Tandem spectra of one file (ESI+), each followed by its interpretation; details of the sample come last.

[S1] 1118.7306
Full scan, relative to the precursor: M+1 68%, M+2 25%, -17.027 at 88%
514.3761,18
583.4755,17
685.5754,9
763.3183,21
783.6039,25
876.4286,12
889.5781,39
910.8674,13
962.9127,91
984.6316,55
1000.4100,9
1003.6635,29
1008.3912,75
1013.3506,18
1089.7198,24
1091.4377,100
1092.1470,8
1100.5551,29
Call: Ion formula probably C60H96N9O11+. This ion alone may not settle the call. Some main peaks are unassigned, so the spectrum may be mixed. Eluted at 2792 s. Collision energy 35.

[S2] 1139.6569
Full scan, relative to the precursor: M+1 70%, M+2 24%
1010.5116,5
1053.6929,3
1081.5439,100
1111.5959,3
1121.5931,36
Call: Ion formula probably C60H92KN8O11+. This ion alone may not settle the call. Some main peaks are unassigned, so the spectrum may be mixed. Eluted at 2793 s. Collision energy 35.

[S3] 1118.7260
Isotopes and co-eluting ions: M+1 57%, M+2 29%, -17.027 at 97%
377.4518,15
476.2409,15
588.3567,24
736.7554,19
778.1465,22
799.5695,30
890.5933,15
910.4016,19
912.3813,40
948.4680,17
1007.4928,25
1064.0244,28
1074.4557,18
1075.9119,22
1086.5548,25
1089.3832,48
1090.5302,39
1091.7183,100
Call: Ion formula probably C60H96N9O11+. This ion alone may not settle the call. Some main peaks are unassigned, so the spectrum may be mixed. Eluted at 2794 s. Collision energy 35.

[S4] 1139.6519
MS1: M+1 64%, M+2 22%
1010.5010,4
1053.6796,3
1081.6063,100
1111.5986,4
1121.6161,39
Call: Tentatively Aureobasidin A, CCC(C)C1NC(=O)C2CCCN2C(=O)C(Cc2ccccc2)N(C)C(=O)C(Cc2ccccc2)NC(=O)C(C(C)C)N(C)C(=O)C(C(C)CC)OC(=O)C(C(C)(C)O)N(C)C(=O)C(CC(C)C)NC(=O)C(C(C)C)N(C)C1=O or a related isomer (C60H92N8O11, [M+K]+). This ion alone may not settle the call. (p = 0.61). Eluted at 2795 s. Collision energy 35.
Annotated peaks: 1010.5010 C52H73KN7O11+

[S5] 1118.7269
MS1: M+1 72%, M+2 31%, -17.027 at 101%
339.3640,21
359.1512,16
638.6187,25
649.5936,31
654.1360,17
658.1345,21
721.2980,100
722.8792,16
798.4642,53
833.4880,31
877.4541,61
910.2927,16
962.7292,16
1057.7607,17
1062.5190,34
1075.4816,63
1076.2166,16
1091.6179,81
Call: Ion formula probably C60H96N9O11+. This ion alone may not settle the call. (p = 0.62). Eluted at 2796 s. Collision energy 35.
Annotated peaks: 721.2980 C34H41N8O10+; 339.3640 C23H47O+

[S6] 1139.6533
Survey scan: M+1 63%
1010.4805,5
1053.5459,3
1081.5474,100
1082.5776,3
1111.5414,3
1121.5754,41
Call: Ion formula probably C60H92KN8O11+. This ion alone may not settle the call. Some main peaks are unassigned, so the spectrum may be mixed. Eluted at 2797 s. Collision energy 35.

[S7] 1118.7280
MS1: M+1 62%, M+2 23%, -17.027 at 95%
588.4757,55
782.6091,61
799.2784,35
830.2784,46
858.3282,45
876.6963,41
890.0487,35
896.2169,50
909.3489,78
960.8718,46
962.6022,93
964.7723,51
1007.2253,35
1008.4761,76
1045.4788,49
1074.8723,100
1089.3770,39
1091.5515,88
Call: Ion formula probably C60H96N9O11+. This ion alone may not settle the call. Some main peaks are unassigned, so the spectrum may be mixed. Eluted at 2798 s. Collision energy 35.

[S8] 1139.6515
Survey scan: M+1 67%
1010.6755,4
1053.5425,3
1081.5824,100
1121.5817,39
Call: Tentatively Aureobasidin A, CCC(C)C1NC(=O)C2CCCN2C(=O)C(Cc2ccccc2)N(C)C(=O)C(Cc2ccccc2)NC(=O)C(C(C)C)N(C)C(=O)C(C(C)CC)OC(=O)C(C(C)(C)O)N(C)C(=O)C(CC(C)C)NC(=O)C(C(C)C)N(C)C1=O or a related isomer (C60H92N8O11, [M+K]+). This ion alone may not settle the call. (p = 0.57). Eluted at 2798 s. Collision energy 35.
Annotated peaks: 1081.5824 C56H82KN8O11+ (C4H10 lost)

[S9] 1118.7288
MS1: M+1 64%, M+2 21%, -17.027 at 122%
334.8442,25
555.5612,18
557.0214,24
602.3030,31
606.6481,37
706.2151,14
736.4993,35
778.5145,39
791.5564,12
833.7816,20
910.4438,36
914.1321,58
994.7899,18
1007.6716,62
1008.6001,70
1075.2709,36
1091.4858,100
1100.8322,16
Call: Ion formula probably C60H96N9O11+. This ion alone may not settle the call. Some main peaks are unassigned, so the spectrum may be mixed. Eluted at 2799 s. Collision energy 35.

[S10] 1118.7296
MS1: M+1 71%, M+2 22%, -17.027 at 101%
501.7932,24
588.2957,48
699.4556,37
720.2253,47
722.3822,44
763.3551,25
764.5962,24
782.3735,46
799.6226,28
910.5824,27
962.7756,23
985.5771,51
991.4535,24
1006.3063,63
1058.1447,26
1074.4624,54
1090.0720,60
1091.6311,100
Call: Ion formula probably C60H96N9O11+. This ion alone may not settle the call. Some main peaks are unassigned, so the spectrum may be mixed. Eluted at 2801 s. Collision energy 35.

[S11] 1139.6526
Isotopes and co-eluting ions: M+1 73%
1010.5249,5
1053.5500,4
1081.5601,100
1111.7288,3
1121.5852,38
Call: The ion is C60H92KN8O11+. This ion alone may not settle the call. Some main peaks are unassigned, so the spectrum may be mixed. Eluted at 2802 s. Collision energy 35.

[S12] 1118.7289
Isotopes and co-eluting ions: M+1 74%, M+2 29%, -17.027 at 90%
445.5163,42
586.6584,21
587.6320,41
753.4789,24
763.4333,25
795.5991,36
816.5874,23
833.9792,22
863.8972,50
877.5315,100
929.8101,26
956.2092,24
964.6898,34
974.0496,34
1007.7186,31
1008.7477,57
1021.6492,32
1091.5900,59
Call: The ion is C60H96N9O11+. This ion alone may not settle the call. Some main peaks are unassigned, so the spectrum may be mixed. Eluted at 2803 s. Collision energy 35.

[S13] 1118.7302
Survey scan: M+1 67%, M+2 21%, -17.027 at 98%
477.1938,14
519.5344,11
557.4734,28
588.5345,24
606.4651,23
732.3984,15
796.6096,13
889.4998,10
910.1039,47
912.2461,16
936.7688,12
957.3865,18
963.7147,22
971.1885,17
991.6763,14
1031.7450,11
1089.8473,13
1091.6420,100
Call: Ion formula probably C60H96N9O11+. This ion alone may not settle the call. Some main peaks are unassigned, so the spectrum may be mixed. Eluted at 2805 s. Collision energy 35.

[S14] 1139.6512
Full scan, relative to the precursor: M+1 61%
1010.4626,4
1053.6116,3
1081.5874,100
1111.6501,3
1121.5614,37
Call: Likely Aureobasidin A, CCC(C)C1NC(=O)C2CCCN2C(=O)C(Cc2ccccc2)N(C)C(=O)C(Cc2ccccc2)NC(=O)C(C(C)C)N(C)C(=O)C(C(C)CC)OC(=O)C(C(C)(C)O)N(C)C(=O)C(CC(C)C)NC(=O)C(C(C)C)N(C)C1=O or a close isomer (C60H92N8O11, [M+K]+). This ion alone may not settle the call. (p = 0.80). Eluted at 2806 s. Collision energy 35.

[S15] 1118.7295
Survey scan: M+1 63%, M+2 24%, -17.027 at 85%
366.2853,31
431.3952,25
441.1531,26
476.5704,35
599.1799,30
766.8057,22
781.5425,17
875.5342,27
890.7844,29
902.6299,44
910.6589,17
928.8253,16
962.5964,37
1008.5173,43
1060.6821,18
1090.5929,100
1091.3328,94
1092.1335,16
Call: The ion is C60H96N9O11+. This ion alone may not settle the call. Some main peaks are unassigned, so the spectrum may be mixed. Eluted at 2807 s. Collision energy 35.

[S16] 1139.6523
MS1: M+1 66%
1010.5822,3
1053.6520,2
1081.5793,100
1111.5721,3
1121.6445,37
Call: Likely Aureobasidin A, CCC(C)C1NC(=O)C2CCCN2C(=O)C(Cc2ccccc2)N(C)C(=O)C(Cc2ccccc2)NC(=O)C(C(C)C)N(C)C(=O)C(C(C)CC)OC(=O)C(C(C)(C)O)N(C)C(=O)C(CC(C)C)NC(=O)C(C(C)C)N(C)C1=O or a close isomer (C60H92N8O11, [M+K]+). This ion alone may not settle the call. (p = 0.84). Eluted at 2808 s. Collision energy 35.
Annotated peaks: 1121.6445 C60H90KN8O10+ (H2O lost); 1081.5793 C56H82KN8O11+ (C4H10 lost)

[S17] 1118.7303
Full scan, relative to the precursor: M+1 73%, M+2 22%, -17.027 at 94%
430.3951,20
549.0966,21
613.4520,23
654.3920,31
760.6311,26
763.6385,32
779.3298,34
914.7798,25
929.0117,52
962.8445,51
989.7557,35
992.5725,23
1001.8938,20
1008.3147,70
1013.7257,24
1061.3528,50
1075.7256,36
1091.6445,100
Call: Ion formula probably C60H96N9O11+. This ion alone may not settle the call. Some main peaks are unassigned, so the spectrum may be mixed. Eluted at 2809 s. Collision energy 35.

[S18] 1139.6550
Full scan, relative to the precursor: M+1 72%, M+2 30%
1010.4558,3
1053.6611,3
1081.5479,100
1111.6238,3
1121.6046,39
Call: Ion formula probably C60H92KN8O11+. This ion alone may not settle the call. Some main peaks are unassigned, so the spectrum may be mixed. Eluted at 2810 s. Collision energy 35.

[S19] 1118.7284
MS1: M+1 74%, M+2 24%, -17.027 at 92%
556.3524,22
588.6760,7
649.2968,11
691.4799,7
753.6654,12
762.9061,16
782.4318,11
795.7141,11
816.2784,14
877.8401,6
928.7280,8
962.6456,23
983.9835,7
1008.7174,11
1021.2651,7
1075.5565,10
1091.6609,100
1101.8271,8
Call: Ion formula probably C60H96N9O11+. This ion alone may not settle the call. Some main peaks are unassigned, so the spectrum may be mixed. Eluted at 2811 s. Collision energy 35.

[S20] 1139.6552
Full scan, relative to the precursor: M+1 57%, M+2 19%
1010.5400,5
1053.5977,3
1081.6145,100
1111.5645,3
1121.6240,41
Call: Likely Aureobasidin A, CCC(C)C1NC(=O)C2CCCN2C(=O)C(Cc2ccccc2)N(C)C(=O)C(Cc2ccccc2)NC(=O)C(C(C)C)N(C)C(=O)C(C(C)CC)OC(=O)C(C(C)(C)O)N(C)C(=O)C(CC(C)C)NC(=O)C(C(C)C)N(C)C1=O or a close isomer (C60H92N8O11, [M+K]+). This ion alone may not settle the call. (p = 0.81). Eluted at 2811 s. Collision energy 35.

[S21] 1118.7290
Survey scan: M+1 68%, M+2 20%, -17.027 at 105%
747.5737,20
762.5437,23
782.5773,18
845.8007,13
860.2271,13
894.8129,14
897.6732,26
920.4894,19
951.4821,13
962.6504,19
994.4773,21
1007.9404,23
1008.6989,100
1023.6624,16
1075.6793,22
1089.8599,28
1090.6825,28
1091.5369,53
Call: Tentatively Aureobasidin A, CCC(C)C1NC(=O)C2CCCN2C(=O)C(Cc2ccccc2)N(C)C(=O)C(Cc2ccccc2)NC(=O)C(C(C)C)N(C)C(=O)C(C(C)CC)OC(=O)C(C(C)(C)O)N(C)C(=O)C(CC(C)C)NC(=O)C(C(C)C)N(C)C1=O or a related isomer (C60H92N8O11, [M+NH4]+). This ion alone may not settle the call. (p = 0.55). Eluted at 2812 s. Collision energy 35.
Annotated peaks: 1090.6825 C58H92N9O11+ (C2H4 lost); 1075.6793 C58H91N8O11+ (C2H5N lost); 920.4894 C46H66N9O11+

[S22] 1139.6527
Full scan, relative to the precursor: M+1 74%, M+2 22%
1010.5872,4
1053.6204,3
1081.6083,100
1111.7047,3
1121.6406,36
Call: Likely Aureobasidin A, CCC(C)C1NC(=O)C2CCCN2C(=O)C(Cc2ccccc2)N(C)C(=O)C(Cc2ccccc2)NC(=O)C(C(C)C)N(C)C(=O)C(C(C)CC)OC(=O)C(C(C)(C)O)N(C)C(=O)C(CC(C)C)NC(=O)C(C(C)C)N(C)C1=O or a close isomer (C60H92N8O11, [M+K]+). This ion alone may not settle the call. (p = 0.83). Eluted at 2813 s. Collision energy 35.
Annotated peaks: 1121.6406 C60H90KN8O10+ (H2O lost)

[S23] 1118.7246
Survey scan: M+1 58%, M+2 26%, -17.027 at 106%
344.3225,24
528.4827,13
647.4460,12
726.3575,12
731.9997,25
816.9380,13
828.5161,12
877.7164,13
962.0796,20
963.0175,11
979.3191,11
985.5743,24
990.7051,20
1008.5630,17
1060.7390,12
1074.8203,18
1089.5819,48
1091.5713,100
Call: The ion is C60H96N9O11+. This ion alone may not settle the call. Some main peaks are unassigned, so the spectrum may be mixed. Eluted at 2814 s. Collision energy 35.

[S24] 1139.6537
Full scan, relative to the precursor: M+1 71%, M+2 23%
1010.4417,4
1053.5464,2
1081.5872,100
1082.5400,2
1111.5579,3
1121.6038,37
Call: Likely Aureobasidin A, CCC(C)C1NC(=O)C2CCCN2C(=O)C(Cc2ccccc2)N(C)C(=O)C(Cc2ccccc2)NC(=O)C(C(C)C)N(C)C(=O)C(C(C)CC)OC(=O)C(C(C)(C)O)N(C)C(=O)C(CC(C)C)NC(=O)C(C(C)C)N(C)C1=O or a close isomer (C60H92N8O11, [M+K]+). This ion alone may not settle the call. (p = 0.85). Eluted at 2815 s. Collision energy 35.

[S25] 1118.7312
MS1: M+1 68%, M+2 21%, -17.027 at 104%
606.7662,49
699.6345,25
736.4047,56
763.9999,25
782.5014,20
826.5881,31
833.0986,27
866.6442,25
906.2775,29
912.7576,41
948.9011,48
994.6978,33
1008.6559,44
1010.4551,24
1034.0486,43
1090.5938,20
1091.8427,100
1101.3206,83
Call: Ion formula probably C60H96N9O11+. This ion alone may not settle the call. Some main peaks are unassigned, so the spectrum may be mixed. Eluted at 2816 s. Collision energy 35.

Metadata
Organism listed for the study: Brassica oleracea var. capitata
Instrument: LTQ-FT (Thermo Fisher Scientific)
Sample: organism: Brassica oleracea var. capitata; cultivar: YR Tenkuu; tissue: leaf
Dataset: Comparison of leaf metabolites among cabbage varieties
